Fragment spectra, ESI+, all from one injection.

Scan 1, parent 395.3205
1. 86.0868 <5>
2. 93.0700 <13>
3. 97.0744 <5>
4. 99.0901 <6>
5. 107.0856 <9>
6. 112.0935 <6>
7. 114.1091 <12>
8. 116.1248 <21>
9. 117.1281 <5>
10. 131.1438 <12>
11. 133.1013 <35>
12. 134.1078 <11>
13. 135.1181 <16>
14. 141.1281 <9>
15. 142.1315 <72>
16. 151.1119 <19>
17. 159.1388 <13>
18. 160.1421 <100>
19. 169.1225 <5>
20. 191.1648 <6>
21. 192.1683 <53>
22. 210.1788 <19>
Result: Low-mass fragments fit 169.1225 C10H17O2+, 151.1119 C10H15O+, 141.1281 C9H17O+, 133.1013 C10H13+, 131.1438 C8H19O+, 107.0856 C8H11+, 93.0700 C7H9+. Formula: undetermined. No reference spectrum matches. RT = 10.7 min

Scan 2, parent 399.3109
1. 81.0701 <16> <C6H9+>
2. 83.0858 <7> <C6H11+>
3. 93.0700 <7> <C7H9+>
4. 95.0856 <10> <C7H11+>
5. 99.0806 <7> <C6H11O+>
6. 105.0699 <5> <C8H9+>
7. 107.0857 <6> <C8H11+>
8. 109.1013 <5> <C8H13+>
9. 111.1170 <5> <C8H15+>
10. 119.0857 <5> <C9H11+>
11. 121.1014 <6> <C9H13+>
12. 133.1014 <5> <C10H13+>
13. 135.1169 <5> <C10H15+>
14. 137.1327 <8> <C10H17+>
15. 139.1122 <8> <C9H15O+>
16. 145.1226 <8> <C8H17O2+>
17. 157.1224 <4> <C9H17O2+>
18. 163.0750 <9> <C10H11O2+>
19. 203.1438 <15> <C14H19O+>
20. 234.1939 <5>
21. 243.1958 <100> <C14H27O3+>
22. 381.3206 <5>
Result: Likely formula C23H42O5 ([M+H]+, ion C23H43O5+). RT = 11.3 min

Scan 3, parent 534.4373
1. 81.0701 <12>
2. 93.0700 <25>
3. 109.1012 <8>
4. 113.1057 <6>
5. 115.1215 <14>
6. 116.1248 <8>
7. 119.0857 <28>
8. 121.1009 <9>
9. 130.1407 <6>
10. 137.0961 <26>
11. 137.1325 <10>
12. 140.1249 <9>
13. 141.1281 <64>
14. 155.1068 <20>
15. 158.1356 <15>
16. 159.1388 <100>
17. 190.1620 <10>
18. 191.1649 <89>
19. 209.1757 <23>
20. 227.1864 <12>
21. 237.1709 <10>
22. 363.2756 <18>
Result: Low-mass fragments fit 155.1068 C9H15O2+, 141.1281 C9H17O+, 137.1325 C10H17+, 137.0961 C9H13O+, 121.1009 C9H13+, 119.0857 C9H11+, 109.1012 C8H13+, 93.0700 C7H9+, 81.0701 C6H9+. Formula: undetermined. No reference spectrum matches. RT = 12.4 min

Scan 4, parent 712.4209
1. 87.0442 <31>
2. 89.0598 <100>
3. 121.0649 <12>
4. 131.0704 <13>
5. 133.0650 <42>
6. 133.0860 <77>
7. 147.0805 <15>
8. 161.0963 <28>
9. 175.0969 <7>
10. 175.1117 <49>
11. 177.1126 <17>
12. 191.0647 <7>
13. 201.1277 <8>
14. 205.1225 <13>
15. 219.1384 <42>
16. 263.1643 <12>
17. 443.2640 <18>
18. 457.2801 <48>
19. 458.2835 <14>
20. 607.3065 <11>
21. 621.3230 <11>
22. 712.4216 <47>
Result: Low-mass fragments fit 133.0860 C6H13O3+, 131.0704 C6H11O3+, 121.0649 C8H9O+, 89.0598 C4H9O2+, 87.0442 C4H7O2+. Often a marker: 133.0860 (polyethylene glycol unit), 89.0598 (polyethylene glycol unit); isomers are possible. Formula: undetermined. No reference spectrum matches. RT = 9.1 min

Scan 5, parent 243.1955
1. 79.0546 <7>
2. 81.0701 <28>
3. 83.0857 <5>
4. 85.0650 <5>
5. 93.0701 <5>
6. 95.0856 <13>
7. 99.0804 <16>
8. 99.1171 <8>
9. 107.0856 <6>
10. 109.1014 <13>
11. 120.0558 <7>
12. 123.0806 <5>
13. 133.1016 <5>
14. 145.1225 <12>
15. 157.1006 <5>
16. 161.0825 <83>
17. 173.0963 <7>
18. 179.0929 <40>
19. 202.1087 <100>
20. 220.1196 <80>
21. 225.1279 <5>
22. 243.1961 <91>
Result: Tentative composition C14H27O3+. Possibly formed in the source. Much of the strong signal is not assigned to this ion. RT = 11.4 min

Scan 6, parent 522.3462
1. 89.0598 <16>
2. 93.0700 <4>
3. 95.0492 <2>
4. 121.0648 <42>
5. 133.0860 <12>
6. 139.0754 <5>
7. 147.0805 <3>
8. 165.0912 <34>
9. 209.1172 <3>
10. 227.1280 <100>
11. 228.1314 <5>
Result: Low-mass fragments fit 133.0860 C6H13O3+, 121.0648 C8H9O+, 89.0598 C4H9O2+. Often a marker: 89.0598 (polyethylene glycol unit); isomers are possible. Formula: undetermined. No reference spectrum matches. RT = 9.7 min

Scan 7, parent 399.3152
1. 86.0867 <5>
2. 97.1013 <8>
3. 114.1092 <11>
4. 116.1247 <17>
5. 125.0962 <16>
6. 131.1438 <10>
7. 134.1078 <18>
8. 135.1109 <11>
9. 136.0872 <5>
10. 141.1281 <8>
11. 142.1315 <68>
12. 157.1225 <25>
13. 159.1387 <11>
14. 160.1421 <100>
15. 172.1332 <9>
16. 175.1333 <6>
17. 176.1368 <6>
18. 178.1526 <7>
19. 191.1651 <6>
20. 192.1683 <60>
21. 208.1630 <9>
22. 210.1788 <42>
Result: Low-mass fragments fit 172.1332 C9H18NO2+, 159.1387 C9H19O2+, 157.1225 C9H17O2+, 141.1281 C9H17O+, 136.0872 C7H10N3+, 131.1438 C8H19O+, 125.0962 C8H13O+, 97.1013 C7H13+. Formula: undetermined. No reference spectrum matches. RT = 10.8 min

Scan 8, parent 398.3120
1. 95.0856 <5> <C7H11+>
2. 97.1013 <8> <C7H13+>
3. 113.1057 <8>
4. 115.1213 <14>
5. 116.1248 <8>
6. 125.0962 <16> <C8H13O+>
7. 130.1404 <9>
8. 133.1046 <10>
9. 134.1079 <15>
10. 135.0838 <6>
11. 140.1247 <5>
12. 141.1281 <69> <C9H17O+>
13. 157.1226 <26> <C9H17O2+>
14. 158.1361 <7>
15. 159.1388 <100> <C9H19O2+>
16. 163.0756 <12> <C10H11O2+>
17. 172.1335 <8> <C9H18NO2+>
18. 175.1336 <10> <C9H19O3+>
19. 177.1496 <8> <C9H21O3+>
20. 191.1650 <61> <C10H23O3+>
21. 207.1598 <9> <C10H23O4+>
22. 209.1757 <39>
Result: Tentative composition C19H44NO7+. This ion alone may not settle the call. RT = 10.8 min

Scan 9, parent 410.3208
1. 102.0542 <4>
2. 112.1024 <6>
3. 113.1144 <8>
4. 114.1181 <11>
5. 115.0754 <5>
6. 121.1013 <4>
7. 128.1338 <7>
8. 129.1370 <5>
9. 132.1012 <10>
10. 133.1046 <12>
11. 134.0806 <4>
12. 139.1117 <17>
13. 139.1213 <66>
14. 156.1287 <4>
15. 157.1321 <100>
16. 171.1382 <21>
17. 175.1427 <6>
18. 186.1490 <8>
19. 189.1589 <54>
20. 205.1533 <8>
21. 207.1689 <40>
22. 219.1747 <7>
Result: Low-mass fragments fit 171.1382 C10H19O2+, 139.1117 C9H15O+. Formula: undetermined. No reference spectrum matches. RT = 10.9 min

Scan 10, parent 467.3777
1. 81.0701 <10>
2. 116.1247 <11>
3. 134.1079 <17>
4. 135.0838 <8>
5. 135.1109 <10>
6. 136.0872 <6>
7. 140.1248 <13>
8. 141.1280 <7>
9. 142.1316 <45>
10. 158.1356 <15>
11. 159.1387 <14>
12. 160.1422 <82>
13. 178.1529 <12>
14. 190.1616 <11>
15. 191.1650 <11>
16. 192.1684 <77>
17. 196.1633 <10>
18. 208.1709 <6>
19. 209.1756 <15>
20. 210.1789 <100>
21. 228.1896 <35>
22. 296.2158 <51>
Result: Low-mass fragments fit 159.1387 C9H19O2+, 141.1280 C9H17O+, 136.0872 C7H10N3+, 81.0701 C6H9+. Formula: undetermined. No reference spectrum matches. RT = 11.6 min

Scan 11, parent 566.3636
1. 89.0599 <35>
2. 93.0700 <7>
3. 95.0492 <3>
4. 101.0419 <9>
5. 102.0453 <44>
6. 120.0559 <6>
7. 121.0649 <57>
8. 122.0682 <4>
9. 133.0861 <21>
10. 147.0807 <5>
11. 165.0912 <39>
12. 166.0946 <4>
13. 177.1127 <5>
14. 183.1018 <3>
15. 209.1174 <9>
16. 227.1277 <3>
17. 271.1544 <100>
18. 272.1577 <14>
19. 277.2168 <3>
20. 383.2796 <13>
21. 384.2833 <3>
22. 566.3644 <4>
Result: Low-mass fragments fit 133.0861 C6H13O3+, 121.0649 C8H9O+, 120.0559 C6H6N3+, 93.0700 C7H9+, 89.0599 C4H9O2+. Often a marker: 133.0861 (polyethylene glycol unit), 89.0599 (polyethylene glycol unit); isomers are possible. Formula: undetermined. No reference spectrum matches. RT = 10.1 min

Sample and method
Source given for the study: environmental samples
Instrument: Q Exactive
Study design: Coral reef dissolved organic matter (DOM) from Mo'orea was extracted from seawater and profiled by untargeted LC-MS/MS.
Material: seawater DOM (PPL extract)
Setting: coral reef, Mo'orea
Method: Q Exactive LC-MS/MS, PPL extract
Project: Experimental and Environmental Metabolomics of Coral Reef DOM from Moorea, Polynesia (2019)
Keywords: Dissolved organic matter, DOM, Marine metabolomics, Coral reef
